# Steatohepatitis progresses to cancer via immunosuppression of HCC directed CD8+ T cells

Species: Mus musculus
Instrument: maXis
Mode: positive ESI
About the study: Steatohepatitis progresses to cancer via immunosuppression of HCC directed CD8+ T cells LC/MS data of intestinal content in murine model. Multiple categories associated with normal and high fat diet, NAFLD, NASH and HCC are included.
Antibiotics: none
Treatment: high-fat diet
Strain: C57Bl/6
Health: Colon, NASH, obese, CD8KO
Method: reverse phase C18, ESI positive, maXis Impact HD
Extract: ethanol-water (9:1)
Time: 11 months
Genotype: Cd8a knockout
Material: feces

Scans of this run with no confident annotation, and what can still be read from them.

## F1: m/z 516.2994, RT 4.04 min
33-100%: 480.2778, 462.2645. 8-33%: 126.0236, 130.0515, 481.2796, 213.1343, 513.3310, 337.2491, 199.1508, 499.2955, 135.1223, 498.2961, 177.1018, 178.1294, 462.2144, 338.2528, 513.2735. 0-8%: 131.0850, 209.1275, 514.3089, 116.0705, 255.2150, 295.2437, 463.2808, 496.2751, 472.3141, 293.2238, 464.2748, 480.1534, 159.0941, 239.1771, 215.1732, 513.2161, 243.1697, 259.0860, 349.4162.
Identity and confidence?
Ion C26H46NO7S+, likely [M+H]+ of C26H45NO7S; structure open.

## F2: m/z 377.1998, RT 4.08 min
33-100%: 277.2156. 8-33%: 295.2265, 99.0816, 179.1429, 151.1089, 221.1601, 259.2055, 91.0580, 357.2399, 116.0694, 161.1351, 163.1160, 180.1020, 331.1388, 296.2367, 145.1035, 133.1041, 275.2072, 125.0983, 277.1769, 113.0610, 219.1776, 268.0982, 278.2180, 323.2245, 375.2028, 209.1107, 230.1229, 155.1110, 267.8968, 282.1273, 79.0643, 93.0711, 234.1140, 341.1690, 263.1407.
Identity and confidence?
Small ions: 113.0610 C6H9O2+, 99.0816 C6H11O+, 93.0711 C7H9+.

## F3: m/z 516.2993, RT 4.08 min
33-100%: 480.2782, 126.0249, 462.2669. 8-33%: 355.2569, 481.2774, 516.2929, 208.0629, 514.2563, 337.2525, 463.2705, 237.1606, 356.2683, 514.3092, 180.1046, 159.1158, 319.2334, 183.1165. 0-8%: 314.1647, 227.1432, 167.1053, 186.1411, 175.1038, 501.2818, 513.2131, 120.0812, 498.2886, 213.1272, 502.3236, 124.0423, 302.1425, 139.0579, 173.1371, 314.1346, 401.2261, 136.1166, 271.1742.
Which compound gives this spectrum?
Ion C26H46NO7S+, likely [M+H]+ of C26H45NO7S; structure open. Class: Steroids and steroid derivatives. Estimated probability 0.81.
Possible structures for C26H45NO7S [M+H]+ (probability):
taurohyocholic acid, CC(CCC(=O)NCCS(=O)(=O)O)C1CCC2C3C(O)C(O)C4CC(O)CCC4(C)C3CCC12C: 0.19
CC(CCC(=O)NCCS(=O)(=O)O)C1CCC2C3(O)CCC4CC(O)CCC4(C)C3CC(O)C12C: 0.11
CC(CCC(=O)NCCS(=O)(=O)O)C1CCC2C3C(O)CC4CC(O)CCC4(C)C3(O)CCC12C: 0.03
none of these: 0.67
Fragment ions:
498.2886 = C26H44NO6S+ loss of H2O
480.2782 = C26H42NO5S+ loss of 2 H2O
337.2525 = C24H33O+
319.2334 = C17H35O3S+
314.1647 = C12H28NO6S+
302.1425 = C14H24NO4S+
271.1742 = C15H27O2S+
227.1432 = C16H19O+
213.1272 = C15H17O+
173.1371 = C10H21S+
139.0579 = C8H11S+
124.0423 = C3H10NO2S+
120.0812 = C8H10N+

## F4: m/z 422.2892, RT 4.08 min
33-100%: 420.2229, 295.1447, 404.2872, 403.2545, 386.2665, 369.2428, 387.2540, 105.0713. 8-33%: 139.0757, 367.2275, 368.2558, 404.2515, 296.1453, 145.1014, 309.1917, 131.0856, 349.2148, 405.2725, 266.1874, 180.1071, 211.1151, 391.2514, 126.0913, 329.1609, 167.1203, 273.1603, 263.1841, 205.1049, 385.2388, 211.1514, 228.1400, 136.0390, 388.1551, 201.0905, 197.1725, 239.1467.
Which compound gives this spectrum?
Ion formula probably C24H40NO5+. The call may need more than this one scan. Much of the strong signal is not assigned to this ion.

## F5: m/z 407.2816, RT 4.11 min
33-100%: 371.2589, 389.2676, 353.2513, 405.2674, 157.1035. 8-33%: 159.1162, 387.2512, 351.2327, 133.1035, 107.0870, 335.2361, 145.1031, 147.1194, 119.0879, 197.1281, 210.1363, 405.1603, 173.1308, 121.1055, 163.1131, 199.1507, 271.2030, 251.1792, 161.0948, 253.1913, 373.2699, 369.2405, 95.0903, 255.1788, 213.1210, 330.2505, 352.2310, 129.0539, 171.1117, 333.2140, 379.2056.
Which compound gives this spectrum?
Ion formula probably C24H39O5+.

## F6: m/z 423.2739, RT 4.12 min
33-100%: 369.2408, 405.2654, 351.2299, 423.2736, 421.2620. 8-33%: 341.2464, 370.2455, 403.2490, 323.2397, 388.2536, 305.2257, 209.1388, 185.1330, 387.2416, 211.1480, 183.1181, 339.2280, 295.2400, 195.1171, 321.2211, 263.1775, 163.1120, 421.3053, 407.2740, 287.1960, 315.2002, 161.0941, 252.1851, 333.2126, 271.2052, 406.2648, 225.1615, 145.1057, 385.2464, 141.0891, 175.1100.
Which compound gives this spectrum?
Ion C24H39O6+, likely [M+H]+ of C24H38O6; structure open.

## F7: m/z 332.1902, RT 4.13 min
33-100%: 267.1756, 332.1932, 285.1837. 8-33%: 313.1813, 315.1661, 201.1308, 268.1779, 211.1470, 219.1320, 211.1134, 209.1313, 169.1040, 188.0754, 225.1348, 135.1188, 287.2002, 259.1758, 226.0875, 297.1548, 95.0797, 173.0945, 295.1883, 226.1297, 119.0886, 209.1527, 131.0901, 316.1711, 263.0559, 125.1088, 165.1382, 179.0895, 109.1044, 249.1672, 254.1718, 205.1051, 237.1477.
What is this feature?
Precursor loses NH3 to 315.1661, H2O + NH3 to 297.1548. Small ions: 125.1088 C7H13N2+.

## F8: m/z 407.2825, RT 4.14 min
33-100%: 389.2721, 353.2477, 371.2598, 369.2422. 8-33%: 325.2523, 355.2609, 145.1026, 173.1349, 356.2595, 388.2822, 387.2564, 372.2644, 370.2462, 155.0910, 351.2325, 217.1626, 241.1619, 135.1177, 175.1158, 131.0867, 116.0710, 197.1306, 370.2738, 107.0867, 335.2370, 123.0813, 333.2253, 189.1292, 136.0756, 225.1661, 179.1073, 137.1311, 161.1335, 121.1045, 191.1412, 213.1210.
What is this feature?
Precursor loses H2O to 389.2721. Small ions: 161.1335 C12H17+, 145.1026 C11H13+, 135.1177 C10H15+, 131.0867 C10H11+, 123.0813 C8H11O+, 116.0710 C5H10NO2+, 107.0867 C8H11+.
